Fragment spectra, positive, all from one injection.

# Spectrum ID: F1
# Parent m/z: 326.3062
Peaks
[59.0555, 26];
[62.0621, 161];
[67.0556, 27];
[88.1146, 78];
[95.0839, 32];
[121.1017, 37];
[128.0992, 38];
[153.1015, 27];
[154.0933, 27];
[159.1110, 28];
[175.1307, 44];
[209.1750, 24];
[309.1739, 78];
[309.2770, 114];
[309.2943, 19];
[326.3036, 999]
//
Composition C20H40NO2+; not identified further. RT = 147 s

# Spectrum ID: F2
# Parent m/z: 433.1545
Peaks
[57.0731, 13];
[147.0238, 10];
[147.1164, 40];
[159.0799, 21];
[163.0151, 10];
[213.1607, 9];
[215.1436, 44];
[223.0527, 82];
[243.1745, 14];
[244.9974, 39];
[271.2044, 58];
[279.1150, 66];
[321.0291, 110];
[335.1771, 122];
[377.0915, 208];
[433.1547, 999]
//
Neutral losses: C4H8 to 377.0915, H3PO4 to 335.1771. Candidate ion formulas, none certain: C24H27NaO4P+ (90% of fragment height). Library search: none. RT = 121 s

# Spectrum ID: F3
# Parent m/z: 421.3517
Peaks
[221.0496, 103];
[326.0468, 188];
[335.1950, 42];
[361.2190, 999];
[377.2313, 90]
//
Composition C23H49O6+; not identified further. This ion alone may not settle the call. RT = 129 s

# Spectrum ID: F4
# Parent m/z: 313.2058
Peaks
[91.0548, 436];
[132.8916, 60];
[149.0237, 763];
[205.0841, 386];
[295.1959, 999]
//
Neutral losses: H2O to 295.1959. By mass alone: 91.0548 C7H7+. Formula: undetermined. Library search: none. RT = 132 s

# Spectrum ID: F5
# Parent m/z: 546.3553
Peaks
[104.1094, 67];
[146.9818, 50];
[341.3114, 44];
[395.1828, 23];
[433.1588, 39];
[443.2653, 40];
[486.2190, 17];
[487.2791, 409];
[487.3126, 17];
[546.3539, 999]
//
Tentatively the lipid LPC 18:0 (C26H54NO7P, [M+Na]+). This scan alone may not settle the call. Confidence 0.64. RT = 138 s.
Assigned peaks: 146.9818 C2H5NaO4P+ | 487.2791 C23H45NaO7P+ | 546.3539 precursor

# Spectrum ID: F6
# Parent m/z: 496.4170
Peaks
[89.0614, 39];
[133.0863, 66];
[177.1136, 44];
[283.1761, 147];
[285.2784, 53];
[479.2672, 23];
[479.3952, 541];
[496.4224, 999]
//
[M+NH4]+ of C26H54O7; a weak lead is 3,6,9,12,15,18-Hexaoxadotriacontan-1-ol, CCCCCCCCCCCCCCOCCOCCOCCOCCOCCOCCO or something close to it. Likely class: Organooxygen compounds. Confidence 0.67. RT = 156 s.
Chance of each structure for C26H54O7 [M+NH4]+: 67% 3,6,9,12,15,18-Hexaoxadotriacontan-1-ol, CCCCCCCCCCCCCCOCCOCCOCCOCCOCCOCCO | 33% something else
Assigned peaks: 283.1761 C12H27O7+ | 479.3952 C26H55O7+ | 496.4224 precursor

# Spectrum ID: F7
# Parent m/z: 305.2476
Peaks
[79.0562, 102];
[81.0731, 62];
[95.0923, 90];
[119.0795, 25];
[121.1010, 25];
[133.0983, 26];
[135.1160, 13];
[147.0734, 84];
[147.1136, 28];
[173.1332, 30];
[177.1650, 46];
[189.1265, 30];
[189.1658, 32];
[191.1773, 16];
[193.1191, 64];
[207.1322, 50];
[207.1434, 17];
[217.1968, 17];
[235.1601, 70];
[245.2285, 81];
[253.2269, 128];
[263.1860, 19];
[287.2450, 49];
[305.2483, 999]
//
Best ion formula, uncertain: C20H33O2+. RT = 132 s

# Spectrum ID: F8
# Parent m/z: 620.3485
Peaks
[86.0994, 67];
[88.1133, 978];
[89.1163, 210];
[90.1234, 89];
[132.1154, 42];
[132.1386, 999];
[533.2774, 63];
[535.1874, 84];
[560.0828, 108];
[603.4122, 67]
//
By mass alone: 132.1386 C7H18NO+, 88.1133 C5H14N+. Formula: undetermined. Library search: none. RT = 125 s

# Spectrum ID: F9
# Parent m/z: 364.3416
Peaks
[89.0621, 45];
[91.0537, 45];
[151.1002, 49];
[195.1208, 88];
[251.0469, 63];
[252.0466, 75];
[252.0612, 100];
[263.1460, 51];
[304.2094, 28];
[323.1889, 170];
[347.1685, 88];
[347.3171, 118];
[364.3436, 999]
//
Best ion formula, uncertain: C20H46NO4+. The call may need more than this one scan. RT = 109 s

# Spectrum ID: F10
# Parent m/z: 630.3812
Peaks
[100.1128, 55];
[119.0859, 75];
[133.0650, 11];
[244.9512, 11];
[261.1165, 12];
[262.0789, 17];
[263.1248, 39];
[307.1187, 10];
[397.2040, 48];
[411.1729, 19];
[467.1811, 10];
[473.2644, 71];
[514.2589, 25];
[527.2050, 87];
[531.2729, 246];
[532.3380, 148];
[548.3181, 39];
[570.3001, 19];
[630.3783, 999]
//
By mass alone: 119.0859 C9H11+, 100.1128 C6H14N+. Formula: undetermined. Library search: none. RT = 118 s

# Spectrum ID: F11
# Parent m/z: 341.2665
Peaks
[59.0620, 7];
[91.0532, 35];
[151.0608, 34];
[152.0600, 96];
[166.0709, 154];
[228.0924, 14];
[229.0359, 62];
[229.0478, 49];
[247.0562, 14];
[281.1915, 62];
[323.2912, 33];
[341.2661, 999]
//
Composition C18H38NaO4+; not identified further. This ion alone may not settle the call. RT = 111 s

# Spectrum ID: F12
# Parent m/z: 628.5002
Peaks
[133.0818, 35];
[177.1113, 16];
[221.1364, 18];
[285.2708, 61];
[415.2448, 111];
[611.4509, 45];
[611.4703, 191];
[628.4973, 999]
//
[M+NH4]+ of C32H66O10; a weak lead is CCCCCCCCCCCCCCOCCOCCOCCOCCOCCOCCOCCOCCOCCO or something close to it. RT = 146 s

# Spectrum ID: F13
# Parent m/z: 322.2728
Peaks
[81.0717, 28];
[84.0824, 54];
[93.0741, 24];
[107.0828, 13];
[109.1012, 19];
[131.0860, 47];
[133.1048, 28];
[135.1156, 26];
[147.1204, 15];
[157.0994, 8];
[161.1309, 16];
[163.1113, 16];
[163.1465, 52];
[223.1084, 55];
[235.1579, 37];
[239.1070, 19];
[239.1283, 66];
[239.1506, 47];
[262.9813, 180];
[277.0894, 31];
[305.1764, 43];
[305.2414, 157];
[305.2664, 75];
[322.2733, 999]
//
Best ion formula, uncertain: C20H36NO2+. RT = 137 s

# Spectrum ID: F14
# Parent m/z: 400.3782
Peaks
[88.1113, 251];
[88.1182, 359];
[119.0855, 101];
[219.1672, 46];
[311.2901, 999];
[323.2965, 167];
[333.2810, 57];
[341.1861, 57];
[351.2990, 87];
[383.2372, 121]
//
Best ion formula, uncertain: C24H50NO3+. RT = 140 s

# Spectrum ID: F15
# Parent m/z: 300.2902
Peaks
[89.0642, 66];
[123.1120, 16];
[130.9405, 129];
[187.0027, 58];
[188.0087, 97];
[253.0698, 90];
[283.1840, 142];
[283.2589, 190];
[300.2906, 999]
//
Best ion formula, uncertain: C18H38NO2+. RT = 147 s

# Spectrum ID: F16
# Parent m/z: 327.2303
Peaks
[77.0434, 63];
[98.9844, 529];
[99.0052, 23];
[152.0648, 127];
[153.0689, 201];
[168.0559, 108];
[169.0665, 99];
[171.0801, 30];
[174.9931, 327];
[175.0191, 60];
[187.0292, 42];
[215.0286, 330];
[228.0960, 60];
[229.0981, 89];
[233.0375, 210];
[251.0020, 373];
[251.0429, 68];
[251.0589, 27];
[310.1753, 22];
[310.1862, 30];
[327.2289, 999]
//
Best ion formula, uncertain: C20H32NaO2+. This ion alone may not settle the call. RT = 135 s

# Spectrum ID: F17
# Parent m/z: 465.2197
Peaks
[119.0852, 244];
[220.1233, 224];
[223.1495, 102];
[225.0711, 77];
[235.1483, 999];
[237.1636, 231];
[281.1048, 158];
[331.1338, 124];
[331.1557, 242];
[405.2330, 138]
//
Candidate ion formulas, none certain: C27H33N2O3S+ (93% of fragment height). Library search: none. RT = 109 s

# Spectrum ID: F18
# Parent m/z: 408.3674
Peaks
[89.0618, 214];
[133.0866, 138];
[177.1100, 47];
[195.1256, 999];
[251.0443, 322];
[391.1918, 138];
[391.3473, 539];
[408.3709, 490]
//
Composition C22H50NO5+; not identified further. This scan alone may not settle the call. RT = 149 s

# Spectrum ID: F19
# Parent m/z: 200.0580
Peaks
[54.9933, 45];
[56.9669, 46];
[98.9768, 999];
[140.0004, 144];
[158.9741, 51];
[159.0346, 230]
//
Probably not a sample metabolite as such: calcium adduct ion, CaC7H14NO3+. Confidence 0.58. RT = 142 s

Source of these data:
Run details: method: positive ion mode; run type: pooled QC
Dataset: Metabolomics Workbench ST000675 - GNPS - Effects of rosiglitazone treatment on lipid composition
